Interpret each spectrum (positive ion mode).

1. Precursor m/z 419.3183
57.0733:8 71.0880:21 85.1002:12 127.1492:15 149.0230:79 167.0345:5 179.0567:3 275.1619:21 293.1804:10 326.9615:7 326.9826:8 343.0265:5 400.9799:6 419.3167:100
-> Fragments with one fitting formula: 127.1492 C9H19+. Candidate ion formulas, none certain: C23H47O4S+ 0.13. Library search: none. tR 282 s.

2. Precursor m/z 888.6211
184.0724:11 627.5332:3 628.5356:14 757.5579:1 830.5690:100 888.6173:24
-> Ion formula probably C48H90NO11S+. A better scan would help confirm this. Some main peaks are unassigned, so the spectrum may be mixed. tR 352 s.

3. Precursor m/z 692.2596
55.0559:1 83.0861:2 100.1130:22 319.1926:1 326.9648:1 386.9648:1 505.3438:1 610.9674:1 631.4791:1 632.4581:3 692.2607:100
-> Fragments with one fitting formula: 100.1130 C6H14N+, 83.0861 C6H11+. No formula scored well. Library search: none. tR 454 s.

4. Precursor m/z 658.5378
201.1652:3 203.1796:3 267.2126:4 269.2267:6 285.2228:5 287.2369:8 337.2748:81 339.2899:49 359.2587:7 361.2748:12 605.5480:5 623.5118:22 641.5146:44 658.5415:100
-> Ion formula probably C41H72NO5+. tR 432 s.
Peak formulas, by exact mass: 658.5415: C41H72NO5+ precursor; 641.5146: C41H69O5+; 361.2748: C23H37O3+; 359.2587: C23H35O3+; 339.2899: C21H39O3+; 337.2748: C21H37O3+; 287.2369: C20H31O+; 285.2228: C20H29O+; 269.2267: C20H29+; 267.2126: C20H27+; 203.1796: C15H23+

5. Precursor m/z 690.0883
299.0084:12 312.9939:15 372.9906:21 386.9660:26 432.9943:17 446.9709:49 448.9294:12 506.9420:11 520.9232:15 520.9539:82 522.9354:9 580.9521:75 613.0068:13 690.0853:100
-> Likely inorganic or metal-containing ion. tR 402 s.

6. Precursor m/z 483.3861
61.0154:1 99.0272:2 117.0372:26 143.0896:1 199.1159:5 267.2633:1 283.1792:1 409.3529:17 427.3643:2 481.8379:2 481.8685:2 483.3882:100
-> Candidate ion formulas, none certain: C29H55O3S+ 0.22. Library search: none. tR 394 s.

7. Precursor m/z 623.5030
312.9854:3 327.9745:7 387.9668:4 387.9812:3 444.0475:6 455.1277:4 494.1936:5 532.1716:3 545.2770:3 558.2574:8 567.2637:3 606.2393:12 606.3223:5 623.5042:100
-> No formula scored well. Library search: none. tR 304 s.

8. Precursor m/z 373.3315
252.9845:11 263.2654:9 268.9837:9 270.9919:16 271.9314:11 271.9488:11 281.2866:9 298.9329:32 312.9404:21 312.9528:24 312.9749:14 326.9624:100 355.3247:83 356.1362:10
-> Composition C22H45O4+; not identified further. Another ion of the same compound would help confirm this. tR 249 s.

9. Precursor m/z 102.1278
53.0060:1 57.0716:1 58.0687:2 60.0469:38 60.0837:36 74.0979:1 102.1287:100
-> Ion formula probably C6H16N+. tR 320 s.

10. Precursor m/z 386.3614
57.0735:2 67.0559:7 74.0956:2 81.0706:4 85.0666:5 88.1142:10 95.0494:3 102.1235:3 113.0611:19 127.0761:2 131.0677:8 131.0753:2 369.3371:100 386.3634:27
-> Mass differences fit NH3 to 369.3371. Candidate ion formulas, none certain: C23H48NO3+ 0.81. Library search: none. tR 297 s.

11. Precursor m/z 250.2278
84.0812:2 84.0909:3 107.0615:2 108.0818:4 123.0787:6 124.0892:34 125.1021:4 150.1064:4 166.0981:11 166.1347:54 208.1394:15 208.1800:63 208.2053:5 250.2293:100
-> Ion C15H28N3+, likely [M+H]+ of C15H27N3; structure open. tR 299 s.
Peak formulas, by exact mass: 250.2293: C15H28N3+ precursor; 208.2053: C14H26N+; 208.1800: C12H22N3+; 166.1347: C9H16N3+; 108.0818: C7H10N+

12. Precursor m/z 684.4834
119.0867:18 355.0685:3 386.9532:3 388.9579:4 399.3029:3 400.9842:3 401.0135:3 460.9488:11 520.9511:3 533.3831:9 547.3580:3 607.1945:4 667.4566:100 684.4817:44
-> Mass differences fit NH3 to 667.4566. Candidate ion formulas, none certain: C41H66NO7+ 0.64; C34H71NO10P+ 0.20. Assuming C41H66NO7+: peaks explained: 667.4566 C41H63O7+, 533.3831 C32H53O6+, 119.0867 C9H11+. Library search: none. tR 346 s.

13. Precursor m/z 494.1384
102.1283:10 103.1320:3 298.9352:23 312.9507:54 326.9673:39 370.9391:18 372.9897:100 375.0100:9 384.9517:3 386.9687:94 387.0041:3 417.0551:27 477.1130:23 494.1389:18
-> Mass differences fit NH3 to 477.1130. Fragments with one fitting formula: 102.1283 C6H16N+. No formula scored well. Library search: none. tR 295 s.

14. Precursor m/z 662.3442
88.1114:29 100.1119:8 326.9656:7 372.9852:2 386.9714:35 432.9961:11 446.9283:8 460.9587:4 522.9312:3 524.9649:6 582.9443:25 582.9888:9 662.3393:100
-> Fragments with one fitting formula: 100.1119 C6H14N+, 88.1114 C5H14N+. No formula scored well. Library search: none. tR 257 s.

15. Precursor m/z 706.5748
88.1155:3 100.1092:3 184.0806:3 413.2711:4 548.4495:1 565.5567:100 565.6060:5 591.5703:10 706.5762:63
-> Ion formula probably C39H81NO7P+. Likely class: Glycerophospholipids. tR 466 s.
Peak formulas, by exact mass: 706.5762: C39H81NO7P+ precursor; 565.5567: C37H73O3+

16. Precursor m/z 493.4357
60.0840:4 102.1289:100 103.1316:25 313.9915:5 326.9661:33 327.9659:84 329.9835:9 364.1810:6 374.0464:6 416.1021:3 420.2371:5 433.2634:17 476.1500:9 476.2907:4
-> Ion formula probably C30H57N2O3+. tR 252 s.

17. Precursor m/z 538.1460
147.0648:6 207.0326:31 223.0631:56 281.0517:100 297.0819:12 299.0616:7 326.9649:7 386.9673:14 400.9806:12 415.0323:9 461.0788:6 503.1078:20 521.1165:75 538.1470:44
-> Likely siloxane background ion. tR 279 s.

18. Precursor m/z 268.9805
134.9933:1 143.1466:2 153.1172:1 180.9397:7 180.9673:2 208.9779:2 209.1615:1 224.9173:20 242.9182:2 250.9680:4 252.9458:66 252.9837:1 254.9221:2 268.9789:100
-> Likely inorganic or metal-containing ion. tR 264 s.

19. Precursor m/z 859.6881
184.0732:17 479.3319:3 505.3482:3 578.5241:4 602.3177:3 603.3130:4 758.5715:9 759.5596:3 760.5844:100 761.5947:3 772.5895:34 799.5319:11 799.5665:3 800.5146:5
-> Ion formula probably C48H96N2O8P+. tR 406 s.
Peak formulas, by exact mass: 772.5895: C43H83NO8P+; 760.5844: C42H83NO8P+; 758.5715: C42H81NO8P+; 184.0732: C5H15NO4P+

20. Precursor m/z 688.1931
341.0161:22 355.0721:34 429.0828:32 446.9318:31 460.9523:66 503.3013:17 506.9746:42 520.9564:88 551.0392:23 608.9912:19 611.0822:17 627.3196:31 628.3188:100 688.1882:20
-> Likely siloxane background ion. A better scan would help confirm this. tR 278 s.

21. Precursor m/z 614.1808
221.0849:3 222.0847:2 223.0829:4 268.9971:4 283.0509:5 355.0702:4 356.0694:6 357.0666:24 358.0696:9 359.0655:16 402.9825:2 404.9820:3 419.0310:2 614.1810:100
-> Candidate ion formulas, none certain: C25H32N3O15+ 0.14. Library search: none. tR 456 s.

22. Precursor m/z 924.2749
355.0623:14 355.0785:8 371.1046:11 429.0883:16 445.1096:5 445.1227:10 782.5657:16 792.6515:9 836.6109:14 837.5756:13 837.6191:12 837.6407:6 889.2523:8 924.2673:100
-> Likely siloxane background ion. A better scan would help confirm this. tR 406 s.

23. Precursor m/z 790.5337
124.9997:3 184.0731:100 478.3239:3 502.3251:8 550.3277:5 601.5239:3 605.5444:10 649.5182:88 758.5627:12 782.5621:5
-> Ion formula probably C45H77NO8P+. tR 385 s.

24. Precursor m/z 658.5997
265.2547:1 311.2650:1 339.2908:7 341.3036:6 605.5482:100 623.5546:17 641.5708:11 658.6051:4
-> Ion formula probably C39H80NO6+. tR 415 s.
Peak formulas, by exact mass: 658.6051: C39H80NO6+ precursor; 641.5708: C39H77O6+; 605.5482: C39H73O4+; 341.3036: C21H41O3+; 339.2908: C21H39O3+

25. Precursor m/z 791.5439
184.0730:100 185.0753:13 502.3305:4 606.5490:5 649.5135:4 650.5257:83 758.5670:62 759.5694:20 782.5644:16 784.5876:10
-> Ion formula probably C45H77NO8P+. The selected precursor is its M+1 isotope peak. tR 385 s.

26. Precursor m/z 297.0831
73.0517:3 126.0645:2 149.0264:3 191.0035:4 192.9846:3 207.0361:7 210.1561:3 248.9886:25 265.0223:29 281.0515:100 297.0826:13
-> Likely siloxane background ion. tR 264 s.

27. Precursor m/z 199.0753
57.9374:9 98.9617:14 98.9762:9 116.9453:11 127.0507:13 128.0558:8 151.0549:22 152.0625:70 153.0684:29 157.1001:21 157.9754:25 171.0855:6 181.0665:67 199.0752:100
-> Ion C13H11O2+, likely [M+H]+ of C13H10O2; structure open. tR 276 s.

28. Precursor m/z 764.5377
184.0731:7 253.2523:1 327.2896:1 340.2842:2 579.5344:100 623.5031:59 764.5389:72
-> No formula scored well. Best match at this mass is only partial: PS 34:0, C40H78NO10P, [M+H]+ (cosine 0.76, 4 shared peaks). tR 371 s.

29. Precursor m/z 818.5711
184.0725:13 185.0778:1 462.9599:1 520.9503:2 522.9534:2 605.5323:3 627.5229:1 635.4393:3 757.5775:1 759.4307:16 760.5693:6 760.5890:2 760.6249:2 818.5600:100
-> Ion formula probably C47H81NO8P+. tR 350 s.

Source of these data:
Run type: pooled QC
Study: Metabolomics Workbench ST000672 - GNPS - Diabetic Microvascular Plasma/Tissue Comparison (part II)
Keywords: Metabolomics Workbench, ST000672, MS analysis
